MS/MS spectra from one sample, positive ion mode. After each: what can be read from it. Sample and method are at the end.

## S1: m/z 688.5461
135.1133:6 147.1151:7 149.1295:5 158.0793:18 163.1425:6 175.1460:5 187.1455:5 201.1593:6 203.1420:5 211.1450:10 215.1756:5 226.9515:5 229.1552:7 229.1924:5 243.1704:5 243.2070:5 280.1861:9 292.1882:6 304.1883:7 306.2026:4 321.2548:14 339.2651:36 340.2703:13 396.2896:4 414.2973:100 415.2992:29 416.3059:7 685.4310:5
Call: Ion formula probably C42H74NO6+. A better scan would help confirm this. Estimated probability 0.79. Retention time: 614 s.
Peaks:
  339.2651 = C24H35O+
  321.2548 = C24H33+
  304.1883 = C18H26NO3+
  203.1420 = C14H19O+

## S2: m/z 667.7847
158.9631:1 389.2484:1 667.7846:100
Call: Reads as inorganic or metal-containing ion. A better scan would help confirm this. Estimated probability 0.73. Retention time: 626 s.

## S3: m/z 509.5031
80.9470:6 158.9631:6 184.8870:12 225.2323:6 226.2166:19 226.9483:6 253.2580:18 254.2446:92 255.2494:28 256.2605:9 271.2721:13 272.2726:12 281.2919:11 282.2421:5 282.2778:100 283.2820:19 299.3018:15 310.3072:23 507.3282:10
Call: Ion formula C32H65N2O2+; adduct and structure open. A better scan would help confirm this. Some main peaks are unassigned, so the spectrum may be mixed. Retention time: 630 s.

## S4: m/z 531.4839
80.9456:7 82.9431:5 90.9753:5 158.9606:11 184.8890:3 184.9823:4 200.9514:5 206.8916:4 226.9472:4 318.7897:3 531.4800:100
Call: Ion formula C32H64N2NaO2+; adduct and structure open. This ion alone may not settle the call. Retention time: 631 s.

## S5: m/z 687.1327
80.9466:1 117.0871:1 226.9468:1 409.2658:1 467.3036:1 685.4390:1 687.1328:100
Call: Reads as inorganic or metal-containing ion. A better scan would help confirm this. Estimated probability 0.78. Retention time: 638 s.

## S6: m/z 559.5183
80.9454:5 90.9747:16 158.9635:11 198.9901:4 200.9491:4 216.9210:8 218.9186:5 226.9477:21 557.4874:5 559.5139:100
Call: Reads as inorganic or metal-containing ion. Estimated probability 0.80. Retention time: 652 s.

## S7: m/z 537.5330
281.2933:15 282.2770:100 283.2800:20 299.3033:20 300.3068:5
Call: Tentatively N-[2-(hexadecanoylamino)ethyl]hexadecanamide, CCCCCCCCCCCCCCCC(=O)NCCNC(=O)CCCCCCCCCCCCCCC or a related isomer (C34H68N2O2, [M+H]+). Likely class: Fatty Acyls. Estimated probability 0.68. Retention time: 679 s.
Ranked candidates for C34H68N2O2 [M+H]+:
  N-[2-(hexadecanoylamino)ethyl]hexadecanamide, CCCCCCCCCCCCCCCC(=O)NCCNC(=O)CCCCCCCCCCCCCCC 68%
  something else 32%
Peaks:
  299.3033 = C18H39N2O+
  282.2770 = C18H36NO+
  281.2933 = C18H37N2+

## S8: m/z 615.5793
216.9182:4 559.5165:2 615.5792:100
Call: Reads as inorganic or metal-containing ion. A better scan would help confirm this. Estimated probability 0.78. Retention time: 697 s.

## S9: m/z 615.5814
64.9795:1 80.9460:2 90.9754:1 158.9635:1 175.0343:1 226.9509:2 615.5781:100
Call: Reads as inorganic or metal-containing ion. Estimated probability 0.80. Retention time: 699 s.

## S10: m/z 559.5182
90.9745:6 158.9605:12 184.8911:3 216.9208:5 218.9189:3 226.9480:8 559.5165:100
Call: Reads as inorganic or metal-containing ion. Estimated probability 0.80. Retention time: 713 s.

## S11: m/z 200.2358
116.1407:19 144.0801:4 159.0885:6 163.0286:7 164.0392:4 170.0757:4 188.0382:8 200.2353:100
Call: Ion formula C13H30N+; adduct and structure open. A better scan would help confirm this. Retention time: 727 s.

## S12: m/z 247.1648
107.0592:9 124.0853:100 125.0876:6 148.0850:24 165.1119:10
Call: Ion formula probably C12H19N6+. This ion alone may not settle the call. Some main peaks are unassigned, so the spectrum may be mixed. Retention time: 728 s.

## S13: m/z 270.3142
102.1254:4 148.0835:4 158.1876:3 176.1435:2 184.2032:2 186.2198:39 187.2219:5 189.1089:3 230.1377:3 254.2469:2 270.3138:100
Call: Ion formula C18H40N+; adduct and structure open. Likely class: Organonitrogen compounds. A better scan would help confirm this. Estimated probability 0.98. Retention time: 729 s.
Peaks:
  270.3138 = precursor
  186.2198 = C12H28N+ (C6H12 lost)

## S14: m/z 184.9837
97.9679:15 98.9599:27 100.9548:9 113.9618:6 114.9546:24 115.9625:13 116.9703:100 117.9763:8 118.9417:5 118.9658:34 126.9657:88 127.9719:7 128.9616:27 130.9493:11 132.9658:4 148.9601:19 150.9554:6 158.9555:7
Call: Reads as inorganic or metal-containing ion. Estimated probability 0.80. Retention time: 735 s.

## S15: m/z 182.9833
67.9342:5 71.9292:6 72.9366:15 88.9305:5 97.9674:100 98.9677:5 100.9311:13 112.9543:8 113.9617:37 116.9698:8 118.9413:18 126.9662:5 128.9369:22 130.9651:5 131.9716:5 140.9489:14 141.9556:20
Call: Reads as inorganic or metal-containing ion. Estimated probability 0.80. Retention time: 742 s.

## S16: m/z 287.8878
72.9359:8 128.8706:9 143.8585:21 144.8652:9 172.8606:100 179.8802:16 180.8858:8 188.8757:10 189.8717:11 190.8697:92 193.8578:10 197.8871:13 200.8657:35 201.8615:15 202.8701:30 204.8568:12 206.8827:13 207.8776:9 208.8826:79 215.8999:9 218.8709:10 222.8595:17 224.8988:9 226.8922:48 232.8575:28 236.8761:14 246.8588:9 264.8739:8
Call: Reads as inorganic or metal-containing ion. Estimated probability 0.80. Retention time: 743 s.

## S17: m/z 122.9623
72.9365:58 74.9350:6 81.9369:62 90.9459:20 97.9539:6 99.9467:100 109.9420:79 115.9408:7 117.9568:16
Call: Reads as inorganic or metal-containing ion. Estimated probability 0.80. Retention time: 744 s.

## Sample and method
Organism or sample type: Homo sapiens
Instrument: maXis
Preparation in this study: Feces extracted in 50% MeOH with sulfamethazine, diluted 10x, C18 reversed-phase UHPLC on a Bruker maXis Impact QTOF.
Extract: 50% methanol
Treatment: no buffer
Material: feces
Clinical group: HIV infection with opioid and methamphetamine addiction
Method: C18 RP-UHPLC, Bruker maXis Impact
Project: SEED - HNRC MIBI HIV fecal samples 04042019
